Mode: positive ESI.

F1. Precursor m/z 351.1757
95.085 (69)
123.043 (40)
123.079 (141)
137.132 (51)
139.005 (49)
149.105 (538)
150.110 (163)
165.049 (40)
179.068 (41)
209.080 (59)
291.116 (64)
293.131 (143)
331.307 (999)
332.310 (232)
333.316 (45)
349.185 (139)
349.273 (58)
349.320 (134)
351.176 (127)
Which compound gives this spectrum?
Ion formula probably C17H28NaO6+. The call may need more than this one scan. Some main peaks are unassigned, so the spectrum may be mixed. It comes off at 7.2 min.

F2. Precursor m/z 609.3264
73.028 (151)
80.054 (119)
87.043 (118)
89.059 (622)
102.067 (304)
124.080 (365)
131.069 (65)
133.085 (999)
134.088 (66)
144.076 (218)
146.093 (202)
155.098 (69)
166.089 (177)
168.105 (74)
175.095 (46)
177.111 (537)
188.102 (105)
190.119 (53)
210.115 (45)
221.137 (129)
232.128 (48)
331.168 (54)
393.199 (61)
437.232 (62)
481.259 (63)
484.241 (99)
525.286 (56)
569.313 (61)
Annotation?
Ion formula probably C33H45N4O7+. This scan alone may not settle the call. It comes off at 5.5 min.
Peak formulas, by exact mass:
- 484.241 C26H34N3O6+ (loss of C7H11NO)
- 437.232 C27H33O5+ (loss of C6H12N4O2)
- 393.199 C20H29N2O6+
- 232.128 C9H18N3O4+
- 190.119 C7H16N3O3+
- 188.102 C7H14N3O3+
- 146.093 C5H12N3O2+
- 144.076 C5H10N3O2+
- 131.069 C6H11O3+
- 102.067 C3H8N3O+
- 87.043 C4H7O2+
- 73.028 C3H5O2+

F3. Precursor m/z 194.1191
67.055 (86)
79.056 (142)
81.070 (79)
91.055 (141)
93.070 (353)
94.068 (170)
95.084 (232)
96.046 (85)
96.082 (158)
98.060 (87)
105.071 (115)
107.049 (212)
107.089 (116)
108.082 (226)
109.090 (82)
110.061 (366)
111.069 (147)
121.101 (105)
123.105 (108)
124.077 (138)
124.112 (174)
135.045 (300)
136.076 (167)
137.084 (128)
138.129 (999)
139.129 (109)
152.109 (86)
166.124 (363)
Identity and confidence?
Ion formula probably C11H16NO2+. It comes off at 3.7 min.
Peak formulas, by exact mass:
- 138.129 C9H16N+ (loss of C2O2)
- 136.076 C8H10NO+ (loss of C3H6O)
- 135.045 C8H7O2+ (loss of C3H9N)
- 124.112 C8H14N+ (loss of C3H2O2)
- 124.077 C7H10NO+ (loss of C4H6O)
- 121.101 C9H13+ (loss of C2H3NO2)
- 110.061 C6H8NO+ (loss of C5H8O)
- 108.082 C7H10N+ (loss of C4H6O2)
- 107.049 C7H7O+ (loss of C4H9NO)
- 105.071 C8H9+ (loss of C3H7NO2)
- 98.060 C5H8NO+ (loss of C6H8O)
- 96.082 C6H10N+ (loss of C5H6O2)
- 95.084 C7H11+ (loss of C4H5NO2)
- 93.070 C7H9+ (loss of C4H7NO2)
- 91.055 C7H7+ (loss of C4H9NO2)
- 81.070 C6H9+ (loss of C5H7NO2)
- 79.056 C6H7+ (loss of C5H9NO2)
- 67.055 C5H7+ (loss of C6H9NO2)

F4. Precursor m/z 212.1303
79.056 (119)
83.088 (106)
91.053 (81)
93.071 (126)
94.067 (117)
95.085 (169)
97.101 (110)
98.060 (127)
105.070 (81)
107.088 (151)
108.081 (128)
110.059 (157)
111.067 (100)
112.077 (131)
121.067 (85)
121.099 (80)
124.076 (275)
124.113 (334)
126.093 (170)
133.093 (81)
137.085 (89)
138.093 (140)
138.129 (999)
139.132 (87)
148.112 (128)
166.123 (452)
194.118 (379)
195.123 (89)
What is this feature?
Ion formula probably C11H18NO3+. It comes off at 3.8 min.
Peak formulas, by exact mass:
- 194.118 C11H16NO2+ (loss of H2O)
- 166.123 C10H16NO+ (loss of CH2O2)
- 148.112 C10H14N+ (loss of CH2O2 + H2O)
- 138.129 C9H16N+ (loss of C2H2O3)
- 124.113 C8H14N+ (loss of C3H4O3)
- 124.076 C7H10NO+ (loss of C4H8O2)
- 110.059 C6H8NO+ (loss of C5H10O2)
- 108.081 C7H10N+ (loss of C4H8O3)
- 105.070 C8H9+ (loss of C3H9NO3)
- 98.060 C5H8NO+ (loss of C6H10O2)
- 97.101 C7H13+ (loss of C4H5NO3)
- 95.085 C7H11+ (loss of C4H7NO3)
- 94.067 C6H8N+ (loss of C5H10O3)
- 93.071 C7H9+ (loss of C4H9NO3)
- 91.053 C7H7+ (loss of C4H11NO3)
- 79.056 C6H7+ (loss of C5H11NO3)

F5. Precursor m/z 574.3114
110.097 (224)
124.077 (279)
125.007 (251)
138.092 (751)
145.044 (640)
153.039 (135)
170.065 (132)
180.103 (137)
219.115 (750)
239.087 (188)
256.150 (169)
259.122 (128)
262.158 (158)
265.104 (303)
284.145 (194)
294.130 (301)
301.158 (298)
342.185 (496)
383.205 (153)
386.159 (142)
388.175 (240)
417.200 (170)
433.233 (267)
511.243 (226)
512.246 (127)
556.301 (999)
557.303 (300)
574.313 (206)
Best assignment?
Ion C29H44N5O5S+, likely [M+H]+ of C29H43N5O5S; structure open. It comes off at 3.8 min.
Peak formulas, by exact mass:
- 256.150 C12H22N3OS+
- 153.039 C5H5N4O2+
- 145.044 C5H9N2OS+
- 138.092 C8H12NO+
- 124.077 C7H10NO+
- 110.097 C7H12N+

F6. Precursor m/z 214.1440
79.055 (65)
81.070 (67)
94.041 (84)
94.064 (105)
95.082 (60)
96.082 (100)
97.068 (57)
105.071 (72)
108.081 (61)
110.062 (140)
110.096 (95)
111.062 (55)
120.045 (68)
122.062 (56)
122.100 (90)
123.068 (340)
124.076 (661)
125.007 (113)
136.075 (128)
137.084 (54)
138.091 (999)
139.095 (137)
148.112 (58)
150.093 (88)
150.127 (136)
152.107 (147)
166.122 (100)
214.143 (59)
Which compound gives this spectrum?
Ion C11H20NO3+, likely [M+H]+ of C11H19NO3; structure open. It comes off at 3.3 min.
Peak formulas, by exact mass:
- 214.143 precursor
- 166.122 C10H16NO+ (loss of CH4O2)
- 152.107 C9H14NO+ (loss of C2H6O2)
- 150.127 C10H16N+ (loss of CH2O2 + H2O)
- 150.093 C9H12NO+ (loss of C2H8O2)
- 148.112 C10H14N+ (loss of CH6O3)
- 138.091 C8H12NO+ (loss of C3H8O2)
- 136.075 C8H10NO+ (loss of C3H10O2)
- 124.076 C7H10NO+ (loss of C4H10O2)
- 110.096 C7H12N+ (loss of C4H8O3)
- 108.081 C7H10N+ (loss of C4H10O3)
- 105.071 C8H9+ (loss of C3H11NO3)
- 96.082 C6H10N+ (loss of C5H10O3)
- 94.064 C6H8N+ (loss of C5H12O3)
- 81.070 C6H9+ (loss of C5H11NO3)
- 79.055 C6H7+ (loss of C5H13NO3)

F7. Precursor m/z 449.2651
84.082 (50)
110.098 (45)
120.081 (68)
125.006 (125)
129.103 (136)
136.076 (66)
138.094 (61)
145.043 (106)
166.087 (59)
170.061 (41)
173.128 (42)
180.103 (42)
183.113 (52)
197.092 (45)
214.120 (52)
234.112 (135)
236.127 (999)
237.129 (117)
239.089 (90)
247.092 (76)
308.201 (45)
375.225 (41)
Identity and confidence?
Ion formula probably C22H38N2NaO6+. This ion alone may not settle the call. It comes off at 3.6 min.
Peak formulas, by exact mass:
- 180.103 C10H14NO2+
- 170.061 C11H8NO+
- 166.087 C9H12NO2+
- 136.076 C8H10NO+
- 129.103 C6H13N2O+
- 125.006 C2H5O6+
- 120.081 C8H10N+
- 84.082 C5H10N+

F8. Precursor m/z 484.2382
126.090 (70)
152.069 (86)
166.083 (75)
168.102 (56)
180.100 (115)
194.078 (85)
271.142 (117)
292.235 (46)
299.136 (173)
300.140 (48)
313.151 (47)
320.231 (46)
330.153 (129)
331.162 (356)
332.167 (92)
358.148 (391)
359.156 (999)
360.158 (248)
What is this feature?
Ion formula probably C26H34N3O6+. This scan alone may not settle the call. It comes off at 5.0 min.
Peak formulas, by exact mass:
- 359.156 C19H23N2O5+ (loss of C7H11NO)
- 331.162 C18H23N2O4+ (loss of C8H11NO2)
- 320.231 C18H30N3O2+ (loss of C8H4O4)
- 271.142 C16H19N2O2+
- 180.100 C10H14NO2+
- 168.102 C9H14NO2+
- 166.083 C4H12N3O4+
- 152.069 C8H10NO2+
- 126.090 C7H12NO+

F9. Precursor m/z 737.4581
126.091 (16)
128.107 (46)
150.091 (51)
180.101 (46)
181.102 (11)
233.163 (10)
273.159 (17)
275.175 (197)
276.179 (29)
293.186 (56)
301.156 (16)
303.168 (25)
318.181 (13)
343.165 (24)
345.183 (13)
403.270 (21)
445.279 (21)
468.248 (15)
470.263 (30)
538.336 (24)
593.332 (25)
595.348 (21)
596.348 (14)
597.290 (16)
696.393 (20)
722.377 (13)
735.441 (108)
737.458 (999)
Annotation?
Ion formula probably C38H62N6NaO7+. It comes off at 4.9 min.
Peak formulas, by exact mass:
- 737.458 precursor
- 150.091 C9H12NO+
- 128.107 C7H14NO+
- 126.091 C7H12NO+
Candidates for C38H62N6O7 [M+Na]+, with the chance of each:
- C=CCNC(=O)C(=O)C1CCCCCCCOCC(NC(=O)NC(CN2CCC(C)(C)CC2=O)C(C)(C)C)C(=O)N2CC3C(C2C(=O)N1)C3(C)C, p=0.39
- none of these, p=0.61

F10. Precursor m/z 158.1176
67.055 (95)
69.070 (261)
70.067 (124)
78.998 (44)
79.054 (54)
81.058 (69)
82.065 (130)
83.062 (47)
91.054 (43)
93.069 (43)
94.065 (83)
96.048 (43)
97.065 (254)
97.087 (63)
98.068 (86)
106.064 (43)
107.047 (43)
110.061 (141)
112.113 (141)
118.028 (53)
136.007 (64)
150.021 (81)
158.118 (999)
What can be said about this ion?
Ion C8H16NO2+, likely [M+H]+ of C8H15NO2; structure open. It comes off at 2.3 min.
Peak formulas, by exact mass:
- 158.118 precursor
- 112.113 C7H14N+ (loss of CH2O2)
- 110.061 C6H8NO+ (loss of C2H8O)
- 106.064 C7H8N+ (loss of CH8O2)
- 97.065 C6H9O+ (loss of C2H7NO)
- 94.065 C6H8N+ (loss of C2H8O2)
- 93.069 C7H9+ (loss of CH7NO2)
- 91.054 C7H7+ (loss of CH9NO2)
- 82.065 C5H8N+ (loss of C3H8O2)
- 79.054 C6H7+ (loss of C2H9NO2)
- 70.067 C4H8N+ (loss of C4H8O2)
- 69.070 C5H9+ (loss of C3H7NO2)
- 67.055 C5H7+ (loss of C3H9NO2)

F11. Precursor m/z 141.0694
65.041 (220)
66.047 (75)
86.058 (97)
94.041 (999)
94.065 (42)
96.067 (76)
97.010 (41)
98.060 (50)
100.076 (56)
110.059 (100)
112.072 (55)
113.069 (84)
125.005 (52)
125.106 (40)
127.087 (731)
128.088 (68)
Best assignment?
Ion formula probably C11H9+. May be an in-source fragment. Some main peaks are unassigned, so the spectrum may be mixed. It comes off at 0.5 min.

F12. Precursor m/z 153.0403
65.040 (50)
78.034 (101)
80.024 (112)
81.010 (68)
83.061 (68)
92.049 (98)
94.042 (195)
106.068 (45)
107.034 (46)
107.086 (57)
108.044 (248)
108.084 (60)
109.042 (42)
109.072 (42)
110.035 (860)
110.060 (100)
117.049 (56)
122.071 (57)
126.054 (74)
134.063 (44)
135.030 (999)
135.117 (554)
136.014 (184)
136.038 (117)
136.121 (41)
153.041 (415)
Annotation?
Ion C5H5N4O2+, likely [M+H]+ of C5H4N4O2; structure open. It comes off at 0.3 min.
Peak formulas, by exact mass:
- 153.041 precursor
- 135.030 C5H3N4O+ (loss of H2O)
- 110.035 C4H4N3O+ (loss of HNCO)
- 107.034 C4H3N4+ (loss of CH2O2)
- 81.010 C3HN2O+ (loss of C2H4N2O)
- 80.024 C3H2N3+ (loss of C2H3NO2)
Candidates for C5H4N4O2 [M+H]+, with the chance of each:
- Oxypurinol, O=c1nc2[nH][nH]cc-2c(=O)[nH]1, p=0.26
- none of these, p=0.74

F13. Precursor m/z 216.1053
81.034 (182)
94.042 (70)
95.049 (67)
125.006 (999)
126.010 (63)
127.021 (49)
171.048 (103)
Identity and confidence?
Ion formula C10H18NO2S+; adduct and structure open. Some main peaks are unassigned, so the spectrum may be mixed. It comes off at 0.6 min.

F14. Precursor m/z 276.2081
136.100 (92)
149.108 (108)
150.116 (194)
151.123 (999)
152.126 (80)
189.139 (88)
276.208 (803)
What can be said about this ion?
Ion formula probably C16H26N3O+. It comes off at 3.4 min.
Peak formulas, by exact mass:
- 276.208 precursor
- 189.139 C12H17N2+ (loss of C4H9NO)
- 151.123 C9H15N2+ (loss of C7H11NO)
- 149.108 C9H13N2+ (loss of C7H13NO)

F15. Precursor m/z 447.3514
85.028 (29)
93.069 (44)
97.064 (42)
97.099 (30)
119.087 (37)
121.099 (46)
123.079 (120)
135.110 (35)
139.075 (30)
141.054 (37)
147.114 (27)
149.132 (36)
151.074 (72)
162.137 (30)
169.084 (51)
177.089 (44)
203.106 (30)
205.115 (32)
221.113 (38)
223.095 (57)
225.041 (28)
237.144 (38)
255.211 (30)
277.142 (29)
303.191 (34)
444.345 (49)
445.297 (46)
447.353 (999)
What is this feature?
Ion C25H48N2NaO3+, likely [M+Na]+ of C25H48N2O3; structure open. This ion alone may not settle the call. It comes off at 7.2 min.
Peak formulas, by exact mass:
- 447.353 precursor
- 303.191 C17H28NaO3+ (loss of C8H20N2)
- 237.144 C12H22NaO3+
- 221.113 C11H18NaO3+
- 141.054 C7H9O3+
- 139.075 C8H11O2+
- 119.087 C9H11+
- 97.099 C7H13+
- 93.069 C7H9+
- 85.028 C4H5O2+

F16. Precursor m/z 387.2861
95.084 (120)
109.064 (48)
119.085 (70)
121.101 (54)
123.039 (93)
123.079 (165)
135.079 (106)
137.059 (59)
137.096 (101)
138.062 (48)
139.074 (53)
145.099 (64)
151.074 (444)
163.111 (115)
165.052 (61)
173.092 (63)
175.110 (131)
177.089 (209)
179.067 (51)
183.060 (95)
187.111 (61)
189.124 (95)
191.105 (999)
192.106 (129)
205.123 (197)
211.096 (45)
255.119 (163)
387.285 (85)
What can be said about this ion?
Ion formula probably C25H39O3+. It comes off at 8.0 min.
Peak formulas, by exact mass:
- 387.285 precursor
- 205.123 C13H17O2+ (loss of C12H22O)
- 191.105 C12H15O2+ (loss of C13H24O)
- 187.111 C13H15O+
- 177.089 C11H13O2+
- 175.110 C12H15O+
- 163.111 C11H15O+
- 151.074 C9H11O2+
- 145.099 C11H13+
- 139.074 C8H11O2+
- 137.096 C9H13O+
- 137.059 C8H9O2+
- 135.079 C9H11O+
- 121.101 C9H13+
- 119.085 C9H11+
- 109.064 C7H9O+
- 95.084 C7H11+
Candidates, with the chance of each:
- 11'-Carboxy-gamma-chromanol, Cc1c(O)cc2c(c1C)OC(C)(CCCC(C)CCCC(C)CCC(=O)O)CC2 as [M+H-H2O]+, p=0.11
- CCCCCCCC=CCC1(C)CCc2c(C)c(OC(C)=O)c(C)c(C)c2O1 as [M+H]+, p=0.10
- CC(=O)C(C)CCCC(C)=CCCC1(C)CCc2c(C)c(O)c(C)c(C)c2O1 as [M+H]+, p=0.06
- none of these, p=0.73

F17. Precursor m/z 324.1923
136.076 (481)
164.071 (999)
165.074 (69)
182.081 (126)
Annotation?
Ion formula probably C16H26N3O4+. It comes off at 2.8 min.
Peak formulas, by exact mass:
- 182.081 C9H12NO3+ (loss of C7H14N2O)
- 164.071 C9H10NO2+ (loss of C7H16N2O2)
- 136.076 C8H10NO+ (loss of C8H16N2O3)

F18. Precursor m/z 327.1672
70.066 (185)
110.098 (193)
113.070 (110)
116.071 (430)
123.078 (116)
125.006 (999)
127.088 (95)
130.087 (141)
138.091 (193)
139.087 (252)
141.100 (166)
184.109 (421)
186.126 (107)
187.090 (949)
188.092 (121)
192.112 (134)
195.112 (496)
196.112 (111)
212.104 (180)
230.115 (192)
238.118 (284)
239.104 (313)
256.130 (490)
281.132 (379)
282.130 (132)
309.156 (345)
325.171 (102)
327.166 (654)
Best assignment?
Ion C14H23N4O5+, likely [M+H]+ of C14H22N4O5; structure open. This scan alone may not settle the call. It comes off at 0.8 min.
Peak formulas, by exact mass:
- 327.166 precursor
- 309.156 C14H21N4O4+ (loss of H2O)
- 256.130 C11H18N3O4+ (loss of C3H5NO)
- 239.104 C11H15N2O4+ (loss of C3H8N2O)
- 238.118 C11H16N3O3+ (loss of C3H7NO2)
- 195.112 C10H15N2O2+ (loss of C4H8N2O3)
- 192.112 C10H14N3O+ (loss of C4H9NO4)
- 186.126 C13H16N+ (loss of CH7N3O5)
- 141.100 C7H13N2O+ (loss of C7H10N2O4)
- 139.087 C7H11N2O+ (loss of C7H12N2O4)
- 138.091 C8H12NO+ (loss of C6H11N3O4)
- 130.087 C6H12NO2+ (loss of C8H11N3O3)
- 127.088 C6H11N2O+
- 116.071 C5H10NO2+
- 113.070 C5H9N2O+
- 110.098 C7H12N+
- 70.066 C4H8N+

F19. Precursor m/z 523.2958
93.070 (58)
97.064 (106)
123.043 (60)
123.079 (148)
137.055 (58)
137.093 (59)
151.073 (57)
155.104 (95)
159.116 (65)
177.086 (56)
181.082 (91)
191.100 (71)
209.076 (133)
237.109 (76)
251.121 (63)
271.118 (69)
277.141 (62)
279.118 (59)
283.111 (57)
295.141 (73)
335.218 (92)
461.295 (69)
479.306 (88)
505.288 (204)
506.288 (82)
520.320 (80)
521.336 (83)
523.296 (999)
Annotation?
Ion C30H44NaO6+, likely [M+Na]+ of C30H44O6; structure open. This ion alone may not settle the call. It comes off at 6.4 min.
Peak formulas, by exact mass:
- 523.296 precursor
- 505.288 C30H42NaO5+ (loss of H2O)
- 271.118 C13H19O6+
- 209.076 C9H14NaO4+
- 181.082 C8H14NaO3+
- 155.104 C7H16NaO2+
- 137.093 C7H14NaO+
- 93.070 C7H9+

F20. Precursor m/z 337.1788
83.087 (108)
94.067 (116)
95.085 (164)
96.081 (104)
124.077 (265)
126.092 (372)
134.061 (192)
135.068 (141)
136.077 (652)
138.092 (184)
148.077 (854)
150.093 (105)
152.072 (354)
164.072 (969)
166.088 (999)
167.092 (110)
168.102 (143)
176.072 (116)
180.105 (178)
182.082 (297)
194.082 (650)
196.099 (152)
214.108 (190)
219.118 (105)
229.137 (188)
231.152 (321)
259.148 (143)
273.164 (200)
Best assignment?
Ion formula probably C17H25N2O5+. It comes off at 4.0 min.
Peak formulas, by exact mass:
- 214.108 C10H16NO4+ (loss of C7H9NO)
- 194.082 C10H12NO3+ (loss of C7H13NO2)
- 182.082 C9H12NO3+ (loss of C8H13NO2)
- 176.072 C10H10NO2+ (loss of C7H15NO3)
- 168.102 C9H14NO2+ (loss of C8H11NO3)
- 148.077 C9H10NO+ (loss of C8H15NO4)
- 138.092 C8H12NO+ (loss of C9H13NO4)
- 136.077 C8H10NO+
- 134.061 C8H8NO+
- 126.092 C7H12NO+
- 124.077 C7H10NO+
- 96.081 C6H10N+
- 95.085 C7H11+
- 94.067 C6H8N+
- 83.087 C6H11+

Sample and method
Species: Homo sapiens
Mass spectrometer: maXis
Run details: material: feces (swab extract); extract: 90% ethanol, resuspended in 50% methanol; method: C18 RP-UHPLC, positive ESI, Bruker maXis Impact HD
Data set: feeding study
Keywords: human, fecal, swab wash test
MassIVE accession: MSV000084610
